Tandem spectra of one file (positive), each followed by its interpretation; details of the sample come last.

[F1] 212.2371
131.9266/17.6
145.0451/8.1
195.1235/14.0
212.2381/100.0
Ion formula probably C14H30N+. May be an in-source fragment. Retention time: 340 s.

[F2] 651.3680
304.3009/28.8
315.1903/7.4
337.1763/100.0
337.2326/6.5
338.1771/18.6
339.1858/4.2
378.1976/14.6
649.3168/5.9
Ion formula C40H52NaO6+; adduct and structure open. A better scan would help confirm this. Retention time: 343 s.
Peak formulas, by exact mass: 315.1903 C18H28NaO3+ | 337.2326 C18H34NaO4+

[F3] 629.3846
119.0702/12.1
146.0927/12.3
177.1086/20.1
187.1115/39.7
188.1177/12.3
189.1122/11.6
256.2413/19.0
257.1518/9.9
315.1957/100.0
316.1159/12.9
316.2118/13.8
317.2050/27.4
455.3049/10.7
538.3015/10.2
Ion formula C40H53O6+; adduct and structure open. A better scan would help confirm this. Retention time: 344 s.
Peak formulas, by exact mass: 119.0702 C5H11O3+ | 187.1115 C13H15O+ | 189.1122 C9H17O4+ | 257.1518 C17H21O2+ | 315.1957 C20H27O3+

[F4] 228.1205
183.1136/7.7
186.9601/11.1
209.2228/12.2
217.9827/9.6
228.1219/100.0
Ion formula probably C9H19NNaO4+. Another ion of the same compound would help confirm this. Retention time: 344 s.

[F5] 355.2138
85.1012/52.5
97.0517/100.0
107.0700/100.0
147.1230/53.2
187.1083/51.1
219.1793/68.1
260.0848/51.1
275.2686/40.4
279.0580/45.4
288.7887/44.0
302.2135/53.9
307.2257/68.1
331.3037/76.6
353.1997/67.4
Ion formula probably C16H35O6S+. A better scan would help confirm this. Retention time: 344 s.

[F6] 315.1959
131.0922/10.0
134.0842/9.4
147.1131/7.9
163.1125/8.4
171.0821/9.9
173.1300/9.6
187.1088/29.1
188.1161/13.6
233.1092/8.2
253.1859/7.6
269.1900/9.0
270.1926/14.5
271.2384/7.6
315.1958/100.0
Ion formula C20H27O3+; adduct and structure open. Retention time: 345 s.

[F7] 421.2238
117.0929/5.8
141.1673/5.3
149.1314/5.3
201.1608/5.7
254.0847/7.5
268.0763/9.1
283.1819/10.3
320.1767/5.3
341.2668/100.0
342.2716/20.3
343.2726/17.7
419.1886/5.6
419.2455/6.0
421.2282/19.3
Tentatively 2-[2-(2-dodecoxyethoxy)ethoxy]ethyl hydrogen sulfate, CCCCCCCCCCCCOCCOCCOCCOS(=O)(=O)O or a related isomer (C18H38O7S, [M+Na]+). Class: Organic sulfuric acids and derivatives. Retention time: 345 s.
Chance of each structure for C18H38O7S [M+Na]+: 2-[2-(2-dodecoxyethoxy)ethoxy]ethyl hydrogen sulfate, CCCCCCCCCCCCOCCOCCOCCOS(=O)(=O)O 52% | something else 48%
Peak formulas, by exact mass: 341.2668 C18H38NaO4+ (loss of SO3)

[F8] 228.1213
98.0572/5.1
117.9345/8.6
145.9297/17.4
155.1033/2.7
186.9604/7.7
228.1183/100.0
Ion formula C9H19NNaO4+; adduct and structure open. Another ion of the same compound would help confirm this. Retention time: 346 s.

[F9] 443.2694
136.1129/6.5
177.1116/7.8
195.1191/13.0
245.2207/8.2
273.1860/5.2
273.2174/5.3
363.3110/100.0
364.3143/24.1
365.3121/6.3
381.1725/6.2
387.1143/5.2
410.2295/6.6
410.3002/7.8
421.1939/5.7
Tentatively CCCCCCCCCCCCOCCOCCOCCOCCOS(=O)(=O)O or a related isomer (C20H42O8S, [M+H]+). A better scan would help confirm this. Retention time: 349 s.
Chance of each structure for C20H42O8S [M+H]+: CCCCCCCCCCCCOCCOCCOCCOCCOS(=O)(=O)O 52% | something else 48%
Peak formulas, by exact mass: 177.1116 C8H17O4+ | 195.1191 C12H19S+ | 363.3110 C20H43O5+ (loss of SO3)

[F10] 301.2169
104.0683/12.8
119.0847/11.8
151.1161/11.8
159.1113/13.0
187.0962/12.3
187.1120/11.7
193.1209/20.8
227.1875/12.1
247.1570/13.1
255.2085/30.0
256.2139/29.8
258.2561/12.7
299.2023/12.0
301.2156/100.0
Ion formula probably C20H29O2+. Retention time: 350 s.

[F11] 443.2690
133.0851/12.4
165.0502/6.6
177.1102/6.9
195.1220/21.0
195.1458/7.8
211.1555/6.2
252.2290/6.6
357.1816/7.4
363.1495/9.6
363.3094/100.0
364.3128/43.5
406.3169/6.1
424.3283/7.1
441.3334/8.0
Tentatively CCCCCCCCCCCCOCCOCCOCCOCCOS(=O)(=O)O or a related isomer (C20H42O8S, [M+H]+). A better scan would help confirm this. Retention time: 350 s.
Chance of each structure for C20H42O8S [M+H]+: CCCCCCCCCCCCOCCOCCOCCOCCOS(=O)(=O)O 52% | something else 48%
Peak formulas, by exact mass: 133.0851 C6H13O3+ | 177.1102 C8H17O4+ | 363.3094 C20H43O5+ (loss of SO3)

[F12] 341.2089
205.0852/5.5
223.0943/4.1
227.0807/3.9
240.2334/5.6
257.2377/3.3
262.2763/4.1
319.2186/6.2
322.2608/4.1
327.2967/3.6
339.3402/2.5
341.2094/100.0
Ion formula probably C20H30NaO3+. A better scan would help confirm this. Retention time: 352 s.

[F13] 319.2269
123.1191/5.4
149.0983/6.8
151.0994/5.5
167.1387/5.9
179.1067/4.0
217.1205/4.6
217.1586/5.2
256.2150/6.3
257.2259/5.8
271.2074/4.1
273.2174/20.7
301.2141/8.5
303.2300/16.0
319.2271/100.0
Ion C20H31O3+, likely [M+H]+ of C20H30O3; structure open. Retention time: 353 s.

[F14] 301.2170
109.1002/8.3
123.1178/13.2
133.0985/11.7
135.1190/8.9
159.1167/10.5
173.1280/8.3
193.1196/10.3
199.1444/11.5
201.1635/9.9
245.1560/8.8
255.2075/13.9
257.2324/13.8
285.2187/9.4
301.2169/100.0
Ion formula C20H29O2+; adduct and structure open. Retention time: 353 s.

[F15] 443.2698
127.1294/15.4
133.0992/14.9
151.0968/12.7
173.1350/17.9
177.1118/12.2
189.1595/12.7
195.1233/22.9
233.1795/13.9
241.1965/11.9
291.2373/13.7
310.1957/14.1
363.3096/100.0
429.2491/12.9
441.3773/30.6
Tentatively CCCCCCCCCCCCOCCOCCOCCOCCOS(=O)(=O)O or a related isomer (C20H42O8S, [M+H]+). Class: Organic sulfuric acids and derivatives. A better scan would help confirm this. Retention time: 354 s.
Chance of each structure for C20H42O8S [M+H]+: CCCCCCCCCCCCOCCOCCOCCOCCOS(=O)(=O)O 65% | something else 35%
Peak formulas, by exact mass: 133.0992 C10H13+ | 151.0968 C6H15O4+ | 173.1350 C10H21S+ | 177.1118 C8H17O4+ | 195.1233 C8H19O5+ | 291.2373 C16H35O2S+ (loss of C4H8O6) | 363.3096 C20H43O5+ (loss of SO3) | 429.2491 C19H41O8S+ (loss of CH2)

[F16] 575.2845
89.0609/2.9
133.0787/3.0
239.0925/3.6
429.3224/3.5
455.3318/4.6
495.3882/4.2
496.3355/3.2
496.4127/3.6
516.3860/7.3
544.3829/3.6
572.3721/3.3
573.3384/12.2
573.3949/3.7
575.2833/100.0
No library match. No formula scored well. Fragments with one fitting formula: 89.0609 C4H9O2+. Possible markers: 89.0609 (polyethylene glycol unit). Retention time: 355 s.

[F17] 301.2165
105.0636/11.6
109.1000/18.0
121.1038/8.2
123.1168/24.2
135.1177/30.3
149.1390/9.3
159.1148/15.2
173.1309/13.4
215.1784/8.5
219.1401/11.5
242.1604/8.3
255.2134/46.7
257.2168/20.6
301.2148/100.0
Ion C20H29O2+, likely [M+H]+ of C20H28O2; structure open. Retention time: 356 s.
Peak formulas, by exact mass: 109.1000 C8H13+ (loss of C12H16O2) | 123.1168 C9H15+ (loss of C11H14O2) | 135.1177 C10H15+ (loss of C10H14O2) | 159.1148 C12H15+ (loss of C8H14O2) | 173.1309 C13H17+ (loss of C7H12O2) | 215.1784 C16H23+ (loss of C4H6O2) | 219.1401 C14H19O2+ (loss of C6H10) | 255.2134 C19H27+ (loss of CH2O2) | 301.2148 precursor

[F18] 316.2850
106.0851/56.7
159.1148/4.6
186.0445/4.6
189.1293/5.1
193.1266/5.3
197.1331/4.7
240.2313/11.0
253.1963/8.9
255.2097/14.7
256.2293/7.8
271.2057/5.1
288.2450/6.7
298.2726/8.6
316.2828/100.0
Ion formula probably C18H38NO3+. Retention time: 359 s.
Chance of each structure for C18H37NO3 [M+H]+: N,N-bis(2-hydroxyethyl)tetradecanamide, CCCCCCCCCCCCCC(=O)N(CCO)CCO 21% | N-[2-(2-hydroxyethoxy)ethyl]tetradecanamide, CCCCCCCCCCCCCC(=O)NCCOCCO 6% | N-(2,3-dihydroxypropyl)-N-methyltetradecanamide, CCCCCCCCCCCCCC(=O)N(C)CC(O)CO 5% | something else 68%
Peak formulas, by exact mass: 106.0851 C4H12NO2+ | 159.1148 C12H15+ (loss of C6H23NO3) | 240.2313 C15H30NO+ (loss of C3H8O2) | 256.2293 C15H30NO2+ (loss of C3H8O) | 298.2726 C18H36NO2+ (loss of H2O) | 316.2828 precursor

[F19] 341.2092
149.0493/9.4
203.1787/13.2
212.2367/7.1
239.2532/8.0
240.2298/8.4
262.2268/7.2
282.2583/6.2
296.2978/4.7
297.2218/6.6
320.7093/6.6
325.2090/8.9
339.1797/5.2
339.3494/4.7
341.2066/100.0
Ion formula probably C20H30NaO3+. A better scan would help confirm this. Retention time: 359 s.

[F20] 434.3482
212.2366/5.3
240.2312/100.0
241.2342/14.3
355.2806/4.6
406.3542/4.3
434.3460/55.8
Ion formula probably C23H48NO6+. Retention time: 360 s.
Chance of each structure for C23H47NO6 [M+H]+: CCCCCCCCCCCCN(C=O)CCOCCOCCOCCOCCO (in silico) 20% | something else 80%
Peak formulas, by exact mass: 212.2366 C14H30N+ | 240.2312 C15H30NO+ (loss of C8H18O5) | 355.2806 C21H39O4+ (loss of C2H9NO2) | 406.3542 C22H48NO5+ (loss of CO) | 434.3460 precursor

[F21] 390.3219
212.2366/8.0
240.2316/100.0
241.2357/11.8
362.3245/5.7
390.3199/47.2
Ion C21H44NO5+, likely [M+H]+ of C21H43NO5; structure open. Retention time: 362 s.
Chance of each structure for C21H43NO5 [M+H]+: CCCCCCCCCCCCN(C=O)CCOCCOCCOCCO (in silico) 23% | something else 77%
Peak formulas, by exact mass: 212.2366 C14H30N+ (loss of C7H14O5) | 240.2316 C15H30NO+ (loss of C6H14O4) | 362.3245 C20H44NO4+ (loss of CO) | 390.3199 precursor

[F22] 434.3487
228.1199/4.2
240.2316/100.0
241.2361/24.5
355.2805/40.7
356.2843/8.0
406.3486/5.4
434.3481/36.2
Ion C23H48NO6+, likely [M+H]+ of C23H47NO6; structure open. Retention time: 363 s.
Chance of each structure for C23H47NO6 [M+H]+: CCCCCCCCCCCCN(C=O)CCOCCOCCOCCOCCO (in silico) 23% | something else 77%
Peak formulas, by exact mass: 240.2316 C15H30NO+ (loss of C8H18O5) | 355.2805 C21H39O4+ (loss of C2H9NO2) | 406.3486 C22H48NO5+ (loss of CO) | 434.3481 precursor

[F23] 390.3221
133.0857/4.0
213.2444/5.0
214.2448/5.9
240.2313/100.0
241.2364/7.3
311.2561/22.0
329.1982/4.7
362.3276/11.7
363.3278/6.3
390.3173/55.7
Ion C21H44NO5+, likely [M+H]+ of C21H43NO5; structure open. Retention time: 363 s.
Chance of each structure for C21H43NO5 [M+H]+: CCCCCCCCCCCCN(C=O)CCOCCOCCOCCO (in silico) 23% | something else 77%
Peak formulas, by exact mass: 240.2313 C15H30NO+ (loss of C6H14O4) | 311.2561 C19H35O3+ (loss of C2H9NO2) | 362.3276 C20H44NO4+ (loss of CO) | 390.3173 precursor

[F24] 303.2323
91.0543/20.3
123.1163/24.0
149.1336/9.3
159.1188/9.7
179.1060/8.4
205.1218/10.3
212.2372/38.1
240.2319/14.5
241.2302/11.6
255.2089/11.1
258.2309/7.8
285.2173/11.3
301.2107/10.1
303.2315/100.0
Ion formula probably C20H31O2+. Retention time: 364 s.

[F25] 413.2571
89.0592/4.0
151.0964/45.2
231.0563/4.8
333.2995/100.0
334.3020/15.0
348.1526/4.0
Tentatively 2-[2-(2-tridecoxyethoxy)ethoxy]ethyl hydrogen sulfate, CCCCCCCCCCCCCOCCOCCOCCOS(=O)(=O)O or a related isomer (C19H40O7S, [M+H]+). Class: Organic sulfuric acids and derivatives. Retention time: 365 s.
Chance of each structure for C19H40O7S [M+H]+: 2-[2-(2-tridecoxyethoxy)ethoxy]ethyl hydrogen sulfate, CCCCCCCCCCCCCOCCOCCOCCOS(=O)(=O)O 57% | something else 43%
Peak formulas, by exact mass: 89.0592 C4H9O2+ | 151.0964 C6H15O4+ | 333.2995 C19H41O4+ (loss of SO3)

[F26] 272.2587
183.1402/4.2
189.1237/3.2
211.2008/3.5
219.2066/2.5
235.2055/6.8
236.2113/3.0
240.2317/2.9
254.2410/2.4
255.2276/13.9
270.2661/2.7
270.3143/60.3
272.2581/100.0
Ion formula C16H34NO2+; adduct and structure open. A better scan would help confirm this. Retention time: 366 s.

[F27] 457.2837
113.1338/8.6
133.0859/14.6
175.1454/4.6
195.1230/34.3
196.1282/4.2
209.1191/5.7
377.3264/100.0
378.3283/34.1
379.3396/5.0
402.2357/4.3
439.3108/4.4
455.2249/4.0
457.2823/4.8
Tentatively CCCCCCCCCCCCCOCCOCCOCCOCCOS(=O)(=O)O or a related isomer (C21H44O8S, [M+H]+). Class: Organic sulfuric acids and derivatives. Retention time: 367 s.
Chance of each structure for C21H44O8S [M+H]+: CCCCCCCCCCCCCOCCOCCOCCOCCOS(=O)(=O)O 60% | something else 40%
Peak formulas, by exact mass: 113.1338 C8H17+ | 133.0859 C6H13O3+ | 195.1230 C8H19O5+ | 377.3264 C21H45O5+ (loss of SO3) | 457.2823 precursor

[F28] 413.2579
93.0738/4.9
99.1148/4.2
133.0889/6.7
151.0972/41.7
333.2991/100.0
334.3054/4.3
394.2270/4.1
Ion C19H41O7S+, likely [M+H]+ of C19H40O7S; structure open. Class: Organic sulfuric acids and derivatives. A better scan would help confirm this. Retention time: 368 s.
Chance of each structure for C19H40O7S [M+H]+: 2-[2-(2-tridecoxyethoxy)ethoxy]ethyl hydrogen sulfate, CCCCCCCCCCCCCOCCOCCOCCOS(=O)(=O)O 39% | something else 61%
Peak formulas, by exact mass: 151.0972 C6H15O4+ | 333.2991 C19H41O4+ (loss of SO3)

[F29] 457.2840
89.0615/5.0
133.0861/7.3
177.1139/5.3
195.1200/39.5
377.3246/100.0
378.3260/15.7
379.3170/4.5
Tentatively CCCCCCCCCCCCCOCCOCCOCCOCCOS(=O)(=O)O or a related isomer (C21H44O8S, [M+H]+). Class: Organic sulfuric acids and derivatives. Retention time: 369 s.
Chance of each structure for C21H44O8S [M+H]+: CCCCCCCCCCCCCOCCOCCOCCOCCOS(=O)(=O)O 61% | something else 39%
Peak formulas, by exact mass: 89.0615 C4H9O2+ | 133.0861 C6H13O3+ | 177.1139 C8H17O4+ | 195.1200 C12H19S+ | 377.3246 C21H45O5+ (loss of SO3)

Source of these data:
Species: Homo sapiens
Acquired on: maXis
Study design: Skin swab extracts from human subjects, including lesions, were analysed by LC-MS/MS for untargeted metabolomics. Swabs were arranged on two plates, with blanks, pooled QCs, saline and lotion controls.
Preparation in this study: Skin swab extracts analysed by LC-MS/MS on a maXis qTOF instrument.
Sample metadata: material: skin swab extract
Project: skin swabs
Accession: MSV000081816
